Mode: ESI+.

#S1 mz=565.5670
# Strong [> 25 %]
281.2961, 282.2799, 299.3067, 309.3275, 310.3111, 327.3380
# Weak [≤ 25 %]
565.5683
[M+H]+ of C36H72N2O2; probably N-[2-(hexadecanoylamino)ethyl]octadecanamide, CCCCCCCCCCCCCCCCCC(=O)NCCNC(=O)CCCCCCCCCCCCCCC or a near isomer. Confidence 0.73. Elutes at 22.7 min.
Structure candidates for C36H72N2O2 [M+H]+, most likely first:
N-[2-(hexadecanoylamino)ethyl]octadecanamide, CCCCCCCCCCCCCCCCCC(=O)NCCNC(=O)CCCCCCCCCCCCCCC (0.73)
not listed (0.27)
Fragment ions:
m/z 281.2961 C18H37N2+
m/z 282.2799 C18H36NO+
m/z 299.3067 C18H39N2O+
m/z 309.3275 C20H41N2+
m/z 310.3111 C20H40NO+
m/z 327.3380 C20H43N2O+
m/z 565.5683 precursor

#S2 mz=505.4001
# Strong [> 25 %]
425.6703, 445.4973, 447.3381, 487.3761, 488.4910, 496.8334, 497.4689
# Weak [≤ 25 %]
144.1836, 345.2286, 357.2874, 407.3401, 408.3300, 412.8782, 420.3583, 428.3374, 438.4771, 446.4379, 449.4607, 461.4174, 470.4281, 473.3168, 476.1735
Tentative composition C30H53N2O4+. A better scan would help confirm this. Elutes at 22.1 min.

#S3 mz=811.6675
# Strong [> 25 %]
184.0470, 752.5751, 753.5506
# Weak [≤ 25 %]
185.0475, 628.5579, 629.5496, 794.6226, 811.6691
Tentative composition C47H92N2O6P+. A better scan would help confirm this. Elutes at 22.0 min.

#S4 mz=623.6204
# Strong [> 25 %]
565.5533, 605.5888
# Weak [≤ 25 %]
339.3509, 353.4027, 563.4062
Likely inorganic or metal-containing ion. A better scan would help confirm this. Confidence 0.78. Elutes at 22.7 min.

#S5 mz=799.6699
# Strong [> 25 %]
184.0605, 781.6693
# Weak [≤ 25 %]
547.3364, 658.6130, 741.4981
Ion formula C46H92N2O6P+; adduct and structure open. A better scan would help confirm this. Elutes at 22.9 min.

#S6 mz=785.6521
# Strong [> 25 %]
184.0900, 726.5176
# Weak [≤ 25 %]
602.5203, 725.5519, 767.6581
Tentative composition C45H90N2O6P+. A better scan would help confirm this. Elutes at 21.9 min.

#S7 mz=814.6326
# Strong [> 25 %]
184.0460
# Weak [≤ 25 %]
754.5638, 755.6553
Tentative composition C46H89NO8P+. Elutes at 21.9 min.

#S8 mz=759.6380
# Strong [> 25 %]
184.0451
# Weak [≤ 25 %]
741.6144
Tentative composition C43H88N2O6P+. A better scan would help confirm this. Elutes at 22.1 min.

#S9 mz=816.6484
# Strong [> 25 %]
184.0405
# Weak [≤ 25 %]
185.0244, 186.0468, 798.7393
Tentative composition C46H91NO8P+. A better scan would help confirm this. Confidence 0.72. Elutes at 23.0 min.
Fragment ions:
m/z 184.0405 C11H6NO2+

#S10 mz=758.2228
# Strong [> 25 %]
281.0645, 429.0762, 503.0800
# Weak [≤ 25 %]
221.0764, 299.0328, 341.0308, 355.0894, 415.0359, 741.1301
Likely siloxane background ion. A better scan would help confirm this. Confidence 0.93. Elutes at 22.7 min.

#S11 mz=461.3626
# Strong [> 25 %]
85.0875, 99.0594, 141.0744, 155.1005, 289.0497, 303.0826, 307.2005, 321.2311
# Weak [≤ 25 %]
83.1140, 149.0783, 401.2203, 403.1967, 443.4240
Ion formula C29H49O4+; adduct and structure open. A better scan would help confirm this. Some main peaks are unassigned, so the spectrum may be mixed. Elutes at 22.8 min.

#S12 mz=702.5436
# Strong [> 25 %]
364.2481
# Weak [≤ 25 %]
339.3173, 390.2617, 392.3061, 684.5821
A weak lead: PE 34:0, C39H78NO8P, [M+H-H2O]+. Confidence 0.68. Elutes at 21.7 min.
Fragment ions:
m/z 364.2481 C21H34NO4+

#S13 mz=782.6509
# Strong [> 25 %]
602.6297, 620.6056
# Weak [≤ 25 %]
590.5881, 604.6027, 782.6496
Tentative composition C46H88NO8+. Elutes at 23.2 min.

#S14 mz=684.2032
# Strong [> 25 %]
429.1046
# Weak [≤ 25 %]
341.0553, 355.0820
Likely siloxane background ion. A better scan would help confirm this. Confidence 0.93. Elutes at 21.6 min.

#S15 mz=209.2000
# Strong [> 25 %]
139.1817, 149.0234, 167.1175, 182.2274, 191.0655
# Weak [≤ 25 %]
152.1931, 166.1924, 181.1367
Likely siloxane background ion. A better scan would help confirm this. Confidence 0.93. Elutes at 22.8 min.

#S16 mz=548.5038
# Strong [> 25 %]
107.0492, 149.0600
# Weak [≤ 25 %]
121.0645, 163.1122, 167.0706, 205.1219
[M+NH4]+ of C35H62O3; probably Irganox 1076, CCCCCCCCCCCCCCCCCCOC(=O)CCc1cc(C(C)(C)C)c(O)c(C(C)(C)C)c1 or a near isomer. Confidence 0.82. Elutes at 23.2 min.
Structure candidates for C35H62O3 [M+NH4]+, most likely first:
Irganox 1076, CCCCCCCCCCCCCCCCCCOC(=O)CCc1cc(C(C)(C)C)c(O)c(C(C)(C)C)c1 (0.82)
not listed (0.18)
Fragment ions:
m/z 107.0492 C7H7O+
m/z 149.0600 C9H9O2+
m/z 163.1122 C11H15O+
m/z 167.0706 C9H11O3+
m/z 205.1219 C13H17O2+

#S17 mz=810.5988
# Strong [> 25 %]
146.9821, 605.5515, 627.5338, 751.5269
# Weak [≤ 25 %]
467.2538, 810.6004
Ion formula C44H86NNaO8P+; adduct and structure open. A better scan would help confirm this. Confidence 0.90. Elutes at 22.0 min.
Fragment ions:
m/z 146.9821 C2H5NaO4P+
m/z 467.2538 C23H41NaO6P+
m/z 751.5269 C41H77NaO8P+ loss of C3H9N
m/z 810.6004 precursor

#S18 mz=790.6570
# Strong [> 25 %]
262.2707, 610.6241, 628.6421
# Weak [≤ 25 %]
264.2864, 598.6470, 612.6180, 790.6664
A weak lead: HexCer 42:3;O2, C48H89NO8, [M+H-H2O]+. A better scan would help confirm this. Confidence 0.53. Elutes at 22.5 min.
Fragment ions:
m/z 628.6421 C43H82NO+
m/z 790.6664 precursor

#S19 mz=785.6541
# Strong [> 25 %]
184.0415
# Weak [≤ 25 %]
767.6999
Tentative composition C45H90N2O6P+. Some main peaks are unassigned, so the spectrum may be mixed. Elutes at 22.3 min.

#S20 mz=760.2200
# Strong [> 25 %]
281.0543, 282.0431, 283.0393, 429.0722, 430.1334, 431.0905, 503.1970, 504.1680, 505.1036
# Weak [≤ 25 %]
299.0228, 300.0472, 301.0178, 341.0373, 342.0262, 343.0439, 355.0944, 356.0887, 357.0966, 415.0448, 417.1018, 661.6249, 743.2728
Likely siloxane background ion. A better scan would help confirm this. Confidence 0.93. Elutes at 22.7 min.

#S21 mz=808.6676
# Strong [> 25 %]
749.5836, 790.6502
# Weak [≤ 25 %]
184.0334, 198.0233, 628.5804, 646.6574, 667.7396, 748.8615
Ion formula C48H90NO8+; adduct and structure open. A better scan would help confirm this. Elutes at 22.5 min.

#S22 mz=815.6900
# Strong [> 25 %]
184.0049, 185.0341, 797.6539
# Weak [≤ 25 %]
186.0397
Tentative composition C47H94N2O6P+. What was isolated is the M+2 isotope of that ion. Elutes at 23.1 min.

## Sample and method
Sample origin: Homo sapiens
Instrument: LTQ Velos ETD
Clinical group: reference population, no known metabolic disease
Method: LC-MS/MS lipidomics, positive mode
Material: cerebrospinal fluid
Project: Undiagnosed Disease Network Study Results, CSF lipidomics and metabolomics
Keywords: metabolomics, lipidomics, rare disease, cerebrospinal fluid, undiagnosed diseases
